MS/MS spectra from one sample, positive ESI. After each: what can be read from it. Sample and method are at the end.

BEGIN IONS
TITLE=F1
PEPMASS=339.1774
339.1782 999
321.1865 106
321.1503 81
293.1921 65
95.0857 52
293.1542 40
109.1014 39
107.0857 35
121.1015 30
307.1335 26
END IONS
By mass alone: 121.1015 C9H13+, 109.1014 C8H13+, 107.0857 C8H11+, 95.0857 C7H11+. Observed at 1062 s.

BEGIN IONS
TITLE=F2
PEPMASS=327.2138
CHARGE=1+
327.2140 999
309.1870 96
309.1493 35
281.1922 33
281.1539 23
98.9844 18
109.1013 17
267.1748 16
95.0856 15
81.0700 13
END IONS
By mass alone: 109.1013 C8H13+, 95.0856 C7H11+, 81.0700 C6H9+. Observed at 1076 s.

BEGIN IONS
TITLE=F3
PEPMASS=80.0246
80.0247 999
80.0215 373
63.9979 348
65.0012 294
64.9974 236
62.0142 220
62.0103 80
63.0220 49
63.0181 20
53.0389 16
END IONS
Ion formula C2H7OS+; adduct and structure open. The selected precursor is its M+1 isotope peak. Observed at 1065 s.

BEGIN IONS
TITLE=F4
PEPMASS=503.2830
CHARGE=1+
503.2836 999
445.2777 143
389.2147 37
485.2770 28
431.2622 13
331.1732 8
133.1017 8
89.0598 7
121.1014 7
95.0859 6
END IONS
By mass alone: 133.1017 C10H13+, 121.1014 C9H13+, 89.0598 C4H9O2+. Formula candidates: C23H44NaO10+, score 0.39. Observed at 1066 s.

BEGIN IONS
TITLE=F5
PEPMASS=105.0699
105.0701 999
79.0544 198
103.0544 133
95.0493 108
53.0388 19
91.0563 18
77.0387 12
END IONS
Ion formula C8H9+; adduct and structure open. Observed at 1072 s.

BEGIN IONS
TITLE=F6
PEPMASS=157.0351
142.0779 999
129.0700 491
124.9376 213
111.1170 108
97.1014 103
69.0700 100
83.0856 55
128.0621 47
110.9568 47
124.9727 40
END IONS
Tentative composition C4H13O2S2+. This ion alone may not settle the call. Observed at 1077 s.

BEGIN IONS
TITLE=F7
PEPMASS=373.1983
373.1989 999 C20H30NaO5+ (precursor)
355.1902 139
341.1749 41
95.0857 36 C7H11+
311.1985 33 C19H28NaO2+ (CH2O3 lost)
355.2281 32
109.1015 31 C8H13+
121.1014 31 C9H13+
329.2089 30 C19H30NaO3+ (CO2 lost)
327.1955 28
END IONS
Ion C20H30NaO5+, likely [M+Na]+ of C20H30O5; structure open. Observed at 1062 s.

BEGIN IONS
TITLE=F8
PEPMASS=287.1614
287.1626 999 C16H24NaO3+ (precursor)
269.1545 146
255.1380 94
241.1952 93
269.1898 91
241.1588 75
227.1432 67 C16H19O+ (H5NaO2 lost)
185.1327 51 C14H17+
199.1485 49 C15H19+ (CH5NaO3 lost)
273.1487 48
END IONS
Ion formula C16H24NaO3+; adduct and structure open. This ion alone may not settle the call. Observed at 1078 s.

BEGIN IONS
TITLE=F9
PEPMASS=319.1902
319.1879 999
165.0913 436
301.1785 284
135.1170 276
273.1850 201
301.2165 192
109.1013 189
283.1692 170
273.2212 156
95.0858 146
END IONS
Mass differences fit 2 H2O to 283.1692, CH2O2 to 273.1850. By mass alone: 135.1170 C10H15+, 109.1013 C8H13+, 95.0858 C7H11+. Observed at 1079 s.

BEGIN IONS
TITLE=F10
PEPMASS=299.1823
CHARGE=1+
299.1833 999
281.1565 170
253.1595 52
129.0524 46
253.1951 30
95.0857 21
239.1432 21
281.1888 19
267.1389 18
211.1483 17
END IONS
By mass alone: 95.0857 C7H11+. Observed at 1058 s.

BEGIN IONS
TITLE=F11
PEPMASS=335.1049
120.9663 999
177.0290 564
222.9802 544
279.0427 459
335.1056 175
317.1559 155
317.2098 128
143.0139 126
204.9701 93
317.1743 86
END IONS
Mass differences fit C4H8 to 279.0427. Observed at 1066 s.

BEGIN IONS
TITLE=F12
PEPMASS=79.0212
79.0213 999 C2H7OS+ (precursor)
63.9979 656
61.0109 219 C2H5S+ (H2O lost)
62.0187 56
62.9901 23
END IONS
Dimethyl sulfoxide, C[S+](C)[O-]; C2H6OS, [M+H]+. No standard was run. Observed at 1061 s.
Ranked candidates for C2H6OS [M+H]+: Dimethyl sulfoxide, C[S+](C)[O-]: 90%; other: 10%

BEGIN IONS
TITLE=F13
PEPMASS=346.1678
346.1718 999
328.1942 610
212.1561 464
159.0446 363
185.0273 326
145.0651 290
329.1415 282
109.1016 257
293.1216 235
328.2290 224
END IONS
Mass differences fit NH3 to 329.1415. By mass alone: 109.1016 C8H13+. Observed at 1068 s.

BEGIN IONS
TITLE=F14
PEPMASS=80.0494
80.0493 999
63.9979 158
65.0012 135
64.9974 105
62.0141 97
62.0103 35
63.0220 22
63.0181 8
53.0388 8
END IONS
Tentative composition C5H6N+. Observed at 1075 s.

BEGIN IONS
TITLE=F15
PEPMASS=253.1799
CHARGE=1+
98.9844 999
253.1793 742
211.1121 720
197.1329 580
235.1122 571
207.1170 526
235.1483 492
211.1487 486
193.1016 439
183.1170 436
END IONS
Tentative composition C15H25O3+. Observed at 1067 s.

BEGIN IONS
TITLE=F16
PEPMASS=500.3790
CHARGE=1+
59.0494 999 C3H7O+
117.0911 326 C6H13O2+
57.0337 103 C3H5O+
175.1331 55 C9H19O3+
115.0755 49 C6H11O2+
99.0806 32
101.0962 18
89.0598 11
73.0650 11
END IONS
[M+NH4]+ of C24H50O9, probably PPG (8), CC(O)COC(C)COC(C)COC(C)COC(C)COC(C)COC(C)COC(C)CO. Class: Organooxygen compounds. Observed at 1057 s.
Ranked candidates for C24H50O9 [M+NH4]+: PPG (8), CC(O)COC(C)COC(C)COC(C)COC(C)COC(C)COC(C)COC(C)CO: 72%; CC(O)COC(C)COC(C)COC(C)COCC(C)OCC(C)OCC(C)OCC(C)O: 6%; other: 22%

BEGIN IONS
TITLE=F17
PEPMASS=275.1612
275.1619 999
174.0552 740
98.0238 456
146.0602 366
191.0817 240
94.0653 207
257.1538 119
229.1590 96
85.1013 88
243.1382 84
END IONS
Ion formula C15H24NaO3+; adduct and structure open. This ion alone may not settle the call. Observed at 1063 s.

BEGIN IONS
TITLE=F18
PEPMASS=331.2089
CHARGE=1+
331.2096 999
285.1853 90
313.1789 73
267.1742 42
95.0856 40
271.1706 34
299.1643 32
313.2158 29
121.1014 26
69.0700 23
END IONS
By mass alone: 121.1014 C9H13+, 95.0856 C7H11+, 69.0700 C5H9+. Observed at 1068 s.

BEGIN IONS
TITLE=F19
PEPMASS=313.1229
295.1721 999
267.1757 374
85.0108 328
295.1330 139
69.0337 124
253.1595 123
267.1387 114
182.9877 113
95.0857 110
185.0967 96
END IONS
By mass alone: 95.0857 C7H11+, 69.0337 C4H5O+. Observed at 1067 s.

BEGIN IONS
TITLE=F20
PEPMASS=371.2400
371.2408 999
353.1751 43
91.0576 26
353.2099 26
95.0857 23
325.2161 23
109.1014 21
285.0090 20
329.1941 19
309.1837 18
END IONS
Mass differences fit C3H6 to 329.1941. By mass alone: 109.1014 C8H13+, 95.0857 C7H11+. Observed at 1085 s.

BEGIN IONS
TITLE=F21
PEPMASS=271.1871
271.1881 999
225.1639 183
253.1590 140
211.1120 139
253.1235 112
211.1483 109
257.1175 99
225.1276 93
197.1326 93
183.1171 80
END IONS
No annotation. Observed at 1057 s.

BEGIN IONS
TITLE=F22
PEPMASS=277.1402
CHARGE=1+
277.1411 999 C14H22NaO4+ (precursor)
259.1696 139
231.1746 97
121.1014 80 C9H13+
231.1172 75
95.0857 72 C7H11+
217.1591 71
245.1175 71
245.1555 69
109.1015 66 C8H13+
END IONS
Ion formula C14H22NaO4+; adduct and structure open. This ion alone may not settle the call. Observed at 1059 s.

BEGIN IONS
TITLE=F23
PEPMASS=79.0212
79.0213 999 C2H7OS+ (precursor)
63.9979 649
61.0109 217 C2H5S+ (H2O lost)
62.0187 54
62.9901 22
END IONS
Dimethyl sulfoxide, C[S+](C)[O-]; C2H6OS, [M+H]+. No standard was run. Observed at 1082 s.
Ranked candidates for C2H6OS [M+H]+: Dimethyl sulfoxide, C[S+](C)[O-]: 90%; other: 10%

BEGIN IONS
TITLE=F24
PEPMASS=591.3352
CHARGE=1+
519.3148 999 C24H48NaO10+ (C3H4O2 lost)
591.3356 579 C27H52NaO12+ (precursor)
447.2933 250 C21H44NaO8+
559.3439 11
461.2734 10
END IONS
Tentative composition C27H52NaO12+. Observed at 1075 s.

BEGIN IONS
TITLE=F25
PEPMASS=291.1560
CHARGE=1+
291.1572 999 C15H24NaO4+ (precursor)
273.1848 196
179.0342 163
97.1014 153 C7H13+
273.1479 134
245.1904 93
95.0858 91 C7H11+
231.1744 89
245.1537 86
109.1014 82 C8H13+
END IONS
Tentative composition C15H24NaO4+. This ion alone may not settle the call. Observed at 1072 s.

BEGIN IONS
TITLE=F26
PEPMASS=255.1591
199.0968 999 C10H15O4+ (C4H8 lost)
209.1326 910
181.0861 849 C10H13O3+ (C4H10O lost)
209.1174 761 C12H17O3+ (C2H6O lost)
57.0701 626 C4H9+
237.1276 619
227.1431 534
195.1171 522
191.1068 476 C12H15O2+ (C2H8O2 lost)
213.1277 356
END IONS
Tentative composition C14H23O4+. Observed at 1060 s.

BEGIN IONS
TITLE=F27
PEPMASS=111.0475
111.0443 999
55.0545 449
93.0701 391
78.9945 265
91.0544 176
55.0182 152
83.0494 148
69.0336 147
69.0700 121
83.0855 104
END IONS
No annotation. Observed at 1061 s.

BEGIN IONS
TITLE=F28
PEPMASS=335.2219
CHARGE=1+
335.2200 999 C20H31O4+ (precursor)
120.9663 817
317.1561 421
177.0289 418
222.9801 369
317.2101 340
279.0427 334
97.1013 305 C7H13+
121.1013 255 C9H13+
317.1744 238
END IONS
Ion C20H31O4+, likely [M+H]+ of C20H30O4; structure open. Observed at 1070 s.

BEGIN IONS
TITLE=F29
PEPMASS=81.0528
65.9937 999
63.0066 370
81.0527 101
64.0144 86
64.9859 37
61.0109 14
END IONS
Tentative composition C5H6N+. The selected precursor is its M+1 isotope peak. Observed at 1079 s.

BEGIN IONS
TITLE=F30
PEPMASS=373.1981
373.1991 999 C20H30NaO5+ (precursor)
355.1898 52 C20H28NaO4+ (H2O lost)
235.0939 16 C11H16NaO4+
311.1985 13 C19H28NaO2+ (CH2O3 lost)
95.0857 12 C7H11+
355.2259 12
327.1951 12
109.1013 11 C8H13+
121.1014 10 C9H13+
329.2087 10 C19H30NaO3+ (CO2 lost)
END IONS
Tentative composition C20H30NaO5+. Observed at 1082 s.

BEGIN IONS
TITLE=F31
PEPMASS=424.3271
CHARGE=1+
57.0338 999 C3H5O+
157.1226 257 C9H17O2+
59.0494 250 C3H7O+
99.0806 202 C6H11O+
115.0755 160 C6H11O2+
117.0912 84 C6H13O2+
81.0701 62 C6H9+
406.2052 48
97.0649 34
101.0962 30
END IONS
Tentatively C=CCOCC(C)OCC(C)OCC(C)OCC(C)OCC(C)OCC(C)O (C21H42O7, [M+NH4]+). Class: Organooxygen compounds. Observed at 1085 s.
Ranked candidates for C21H42O7 [M+NH4]+: C=CCOCC(C)OCC(C)OCC(C)OCC(C)OCC(C)OCC(C)O: 61%; C=CCOC(C)COC(C)COC(C)COC(C)COC(C)COC(C)CO (in silico): 3%; other: 36%

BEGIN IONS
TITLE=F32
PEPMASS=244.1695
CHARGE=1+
244.1696 999 C16H22NO+ (precursor)
143.0857 376 C11H11+
91.0544 190 C7H7+
171.0807 101 C12H11O+ (C4H11N lost)
57.0701 96 C4H9+
188.1071 63 C12H14NO+ (C4H8 lost)
145.1014 53 C11H13+ (C5H9NO lost)
129.0700 42 C10H9+
74.0965 39 C4H12N+
67.0544 23 C5H7+
END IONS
Tentatively Isobutylphendienamide, CC(C)CNC(=O)C=CC=CCc1ccccc1 (C16H21NO, [M+H]+). Observed at 1074 s.
Ranked candidates for C16H21NO [M+H]+: Isobutylphendienamide, CC(C)CNC(=O)C=CC=CCc1ccccc1: 63%; other: 37%

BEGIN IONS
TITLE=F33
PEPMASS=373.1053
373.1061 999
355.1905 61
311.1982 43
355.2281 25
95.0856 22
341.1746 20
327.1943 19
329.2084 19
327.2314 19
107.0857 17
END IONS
By mass alone: 107.0857 C8H11+, 95.0856 C7H11+. Observed at 1056 s.

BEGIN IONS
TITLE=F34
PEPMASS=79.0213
79.0213 999 C2H7OS+ (precursor)
63.9979 645
61.0109 220 C2H5S+ (H2O lost)
62.0187 54
62.9901 21
END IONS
Dimethyl sulfoxide, C[S+](C)[O-]; C2H6OS, [M+H]+. No standard was run. Observed at 1071 s.
Ranked candidates for C2H6OS [M+H]+: Dimethyl sulfoxide, C[S+](C)[O-]: 90%; other: 10%

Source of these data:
Mass spectrometer: Q Exactive HF
Run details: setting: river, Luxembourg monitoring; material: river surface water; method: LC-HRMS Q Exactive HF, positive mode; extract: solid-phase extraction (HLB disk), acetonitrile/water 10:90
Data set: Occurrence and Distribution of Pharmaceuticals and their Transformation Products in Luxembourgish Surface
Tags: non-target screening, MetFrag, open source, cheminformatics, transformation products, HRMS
